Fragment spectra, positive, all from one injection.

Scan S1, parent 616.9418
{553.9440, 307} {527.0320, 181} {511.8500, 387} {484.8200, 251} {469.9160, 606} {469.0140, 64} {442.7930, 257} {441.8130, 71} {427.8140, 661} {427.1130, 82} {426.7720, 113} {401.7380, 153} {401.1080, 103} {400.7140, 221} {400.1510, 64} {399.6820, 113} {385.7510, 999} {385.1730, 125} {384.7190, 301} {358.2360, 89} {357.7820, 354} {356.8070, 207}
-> Reads as inorganic or metal-containing ion. RT = 2013 s

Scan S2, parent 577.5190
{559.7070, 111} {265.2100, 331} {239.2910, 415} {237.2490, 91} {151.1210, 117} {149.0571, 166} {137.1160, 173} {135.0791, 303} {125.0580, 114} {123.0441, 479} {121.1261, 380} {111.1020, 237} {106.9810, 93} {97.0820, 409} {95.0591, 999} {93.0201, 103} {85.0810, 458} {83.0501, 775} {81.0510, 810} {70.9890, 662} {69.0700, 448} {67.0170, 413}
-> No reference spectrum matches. No confident formula. RT = 2013 s

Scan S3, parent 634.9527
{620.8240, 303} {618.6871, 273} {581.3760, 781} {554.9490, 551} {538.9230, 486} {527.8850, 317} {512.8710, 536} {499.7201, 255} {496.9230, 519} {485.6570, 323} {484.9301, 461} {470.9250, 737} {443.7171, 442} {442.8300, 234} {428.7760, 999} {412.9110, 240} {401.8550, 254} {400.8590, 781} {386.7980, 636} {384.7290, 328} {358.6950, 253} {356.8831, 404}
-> Reads as inorganic or metal-containing ion. RT = 2013 s

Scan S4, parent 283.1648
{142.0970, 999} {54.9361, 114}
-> Ion formula probably C14H23N2O4+. This scan alone may not settle the call. Some main peaks are unassigned, so the spectrum may be mixed. RT = 2014 s

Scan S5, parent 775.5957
{716.6671, 627} {715.8340, 63} {651.6151, 84} {606.0480, 50} {592.6100, 999} {570.9830, 54} {570.5261, 311} {542.9110, 75} {514.8440, 52} {511.3421, 60} {510.8550, 74} {483.9030, 48} {468.8370, 75} {426.6880, 56} {384.8770, 43} {315.3240, 919} [C20H43O2+] {314.2831, 491} [C22H36N+] {225.0970, 57} {185.0260, 150} {184.0970, 843} [C9H14NO3+] {146.9580, 509} [C2N2O4P+] {86.1051, 237}
-> Ion formula probably C42H84N2O8P+. Likely class: Glycerophospholipids. RT = 2014 s

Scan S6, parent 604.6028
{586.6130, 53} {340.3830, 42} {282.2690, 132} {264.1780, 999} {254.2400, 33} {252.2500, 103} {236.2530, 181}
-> Composition C40H78NO2+; not identified further. This scan alone may not settle the call. Some main peaks are unassigned, so the spectrum may be mixed. RT = 2014 s

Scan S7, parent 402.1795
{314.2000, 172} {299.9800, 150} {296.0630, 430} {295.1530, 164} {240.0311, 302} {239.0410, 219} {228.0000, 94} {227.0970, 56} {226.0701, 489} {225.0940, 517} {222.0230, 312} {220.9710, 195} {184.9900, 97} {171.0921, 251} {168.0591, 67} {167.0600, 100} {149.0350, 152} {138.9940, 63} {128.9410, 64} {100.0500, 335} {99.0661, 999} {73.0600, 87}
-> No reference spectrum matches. No confident formula. RT = 2014 s

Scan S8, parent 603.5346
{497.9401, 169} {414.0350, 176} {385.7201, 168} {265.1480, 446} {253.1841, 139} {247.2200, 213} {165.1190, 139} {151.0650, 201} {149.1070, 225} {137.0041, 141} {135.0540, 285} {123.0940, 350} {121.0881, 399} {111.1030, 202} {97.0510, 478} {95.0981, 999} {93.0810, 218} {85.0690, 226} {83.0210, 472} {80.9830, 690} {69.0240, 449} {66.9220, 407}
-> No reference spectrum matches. No confident formula. RT = 2014 s

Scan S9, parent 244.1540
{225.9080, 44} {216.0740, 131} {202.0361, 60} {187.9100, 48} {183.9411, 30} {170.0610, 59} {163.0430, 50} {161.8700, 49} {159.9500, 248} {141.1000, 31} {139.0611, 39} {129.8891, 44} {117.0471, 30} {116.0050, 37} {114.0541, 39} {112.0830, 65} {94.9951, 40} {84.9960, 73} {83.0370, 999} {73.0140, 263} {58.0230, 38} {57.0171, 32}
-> Ion formula probably C12H22NO4+. RT = 2014 s

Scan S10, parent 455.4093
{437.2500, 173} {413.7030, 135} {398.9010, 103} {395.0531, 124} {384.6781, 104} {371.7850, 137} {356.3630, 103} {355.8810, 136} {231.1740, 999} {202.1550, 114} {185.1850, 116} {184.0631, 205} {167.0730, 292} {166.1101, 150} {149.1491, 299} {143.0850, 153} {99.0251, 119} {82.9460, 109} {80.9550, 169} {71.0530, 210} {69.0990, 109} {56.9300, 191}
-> Ion formula probably C28H55O4+. This scan alone may not settle the call. RT = 2014 s

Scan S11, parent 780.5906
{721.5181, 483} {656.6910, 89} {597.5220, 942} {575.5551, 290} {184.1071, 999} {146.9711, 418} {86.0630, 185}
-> Ion formula probably C45H83NO7P+. RT = 2014 s

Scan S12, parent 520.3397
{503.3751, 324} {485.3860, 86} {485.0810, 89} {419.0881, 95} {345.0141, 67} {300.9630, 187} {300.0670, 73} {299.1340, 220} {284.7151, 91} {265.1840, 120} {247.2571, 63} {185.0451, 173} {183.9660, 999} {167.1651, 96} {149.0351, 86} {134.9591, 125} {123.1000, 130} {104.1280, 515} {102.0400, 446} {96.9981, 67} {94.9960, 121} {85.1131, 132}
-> Ion formula probably C26H51NO7P+. This scan alone may not settle the call. Some main peaks are unassigned, so the spectrum may be mixed. RT = 2014 s

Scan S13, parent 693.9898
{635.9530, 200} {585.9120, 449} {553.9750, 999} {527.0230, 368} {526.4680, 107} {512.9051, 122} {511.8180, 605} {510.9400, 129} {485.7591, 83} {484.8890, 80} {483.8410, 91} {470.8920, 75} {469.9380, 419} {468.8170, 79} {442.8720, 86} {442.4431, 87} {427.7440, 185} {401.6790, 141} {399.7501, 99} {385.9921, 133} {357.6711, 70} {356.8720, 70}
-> Reads as inorganic or metal-containing ion. RT = 2015 s

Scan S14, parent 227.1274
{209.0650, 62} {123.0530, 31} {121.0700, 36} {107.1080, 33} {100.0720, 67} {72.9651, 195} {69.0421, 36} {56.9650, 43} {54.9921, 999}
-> Ion formula probably C12H19O4+. This scan alone may not settle the call. Some main peaks are unassigned, so the spectrum may be mixed. RT = 2015 s

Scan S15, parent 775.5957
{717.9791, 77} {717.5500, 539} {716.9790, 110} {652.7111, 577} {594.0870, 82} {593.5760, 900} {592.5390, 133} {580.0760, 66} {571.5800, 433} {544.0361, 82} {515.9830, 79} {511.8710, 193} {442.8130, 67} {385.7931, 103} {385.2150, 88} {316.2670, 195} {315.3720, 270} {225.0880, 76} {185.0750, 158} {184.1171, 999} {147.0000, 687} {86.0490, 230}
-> Ion formula probably C42H84N2O8P+. RT = 2015 s

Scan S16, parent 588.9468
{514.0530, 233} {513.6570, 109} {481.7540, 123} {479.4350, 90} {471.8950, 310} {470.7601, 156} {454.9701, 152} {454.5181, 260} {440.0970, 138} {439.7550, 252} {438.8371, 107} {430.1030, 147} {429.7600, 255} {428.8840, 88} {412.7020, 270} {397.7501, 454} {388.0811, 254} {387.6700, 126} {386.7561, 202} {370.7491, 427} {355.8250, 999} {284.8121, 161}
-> Reads as inorganic or metal-containing ion. RT = 2016 s

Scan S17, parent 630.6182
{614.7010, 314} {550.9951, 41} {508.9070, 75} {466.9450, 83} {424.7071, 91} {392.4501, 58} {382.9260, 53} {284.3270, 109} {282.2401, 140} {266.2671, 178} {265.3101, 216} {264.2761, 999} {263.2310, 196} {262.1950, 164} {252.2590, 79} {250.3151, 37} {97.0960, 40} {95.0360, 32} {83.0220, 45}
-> Ion formula probably C42H80NO2+. Another ion of the same compound would help confirm this. Some main peaks are unassigned, so the spectrum may be mixed. RT = 2016 s

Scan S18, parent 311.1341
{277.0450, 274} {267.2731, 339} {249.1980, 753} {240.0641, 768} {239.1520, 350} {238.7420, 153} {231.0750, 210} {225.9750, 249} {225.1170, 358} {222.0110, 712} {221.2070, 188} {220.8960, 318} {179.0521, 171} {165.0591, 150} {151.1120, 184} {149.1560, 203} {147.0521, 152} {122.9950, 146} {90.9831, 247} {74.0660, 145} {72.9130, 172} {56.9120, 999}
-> Reads as siloxane background ion. This scan alone may not settle the call. RT = 2016 s

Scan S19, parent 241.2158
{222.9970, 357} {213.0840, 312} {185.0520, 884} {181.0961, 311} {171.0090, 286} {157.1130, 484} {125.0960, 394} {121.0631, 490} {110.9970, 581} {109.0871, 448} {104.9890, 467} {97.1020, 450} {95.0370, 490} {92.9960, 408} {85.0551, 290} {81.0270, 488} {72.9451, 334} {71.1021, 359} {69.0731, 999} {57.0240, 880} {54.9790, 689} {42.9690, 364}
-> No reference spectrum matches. No confident formula. RT = 2016 s

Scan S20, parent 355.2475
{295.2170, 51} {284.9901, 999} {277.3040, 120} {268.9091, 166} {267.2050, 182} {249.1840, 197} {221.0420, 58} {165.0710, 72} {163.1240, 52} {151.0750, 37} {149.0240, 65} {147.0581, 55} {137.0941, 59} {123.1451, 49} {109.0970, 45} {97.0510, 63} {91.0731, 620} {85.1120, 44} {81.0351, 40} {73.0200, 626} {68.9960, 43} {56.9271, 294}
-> Ion formula probably C20H35O5+. Another ion of the same compound would help confirm this. Some main peaks are unassigned, so the spectrum may be mixed. RT = 2016 s

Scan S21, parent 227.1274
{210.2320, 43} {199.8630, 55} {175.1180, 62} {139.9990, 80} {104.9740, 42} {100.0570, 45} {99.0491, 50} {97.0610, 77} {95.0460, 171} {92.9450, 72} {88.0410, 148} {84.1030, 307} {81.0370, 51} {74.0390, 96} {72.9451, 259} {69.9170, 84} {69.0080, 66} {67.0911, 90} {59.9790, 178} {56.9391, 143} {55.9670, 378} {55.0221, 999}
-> Composition C12H19O4+; not identified further. This scan alone may not settle the call. Some main peaks are unassigned, so the spectrum may be mixed. RT = 2016 s

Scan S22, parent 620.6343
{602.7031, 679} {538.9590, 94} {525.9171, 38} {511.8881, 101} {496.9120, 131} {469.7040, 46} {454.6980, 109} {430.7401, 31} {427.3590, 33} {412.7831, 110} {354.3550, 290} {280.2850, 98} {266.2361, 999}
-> Composition C41H82NO2+; not identified further. This scan alone may not settle the call. Some main peaks are unassigned, so the spectrum may be mixed. RT = 2017 s

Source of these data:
Sample origin: Homo sapiens
Acquired on: Orbitrap Eclipse
Method: MS/MS in quadrupole linear ion trap
Material: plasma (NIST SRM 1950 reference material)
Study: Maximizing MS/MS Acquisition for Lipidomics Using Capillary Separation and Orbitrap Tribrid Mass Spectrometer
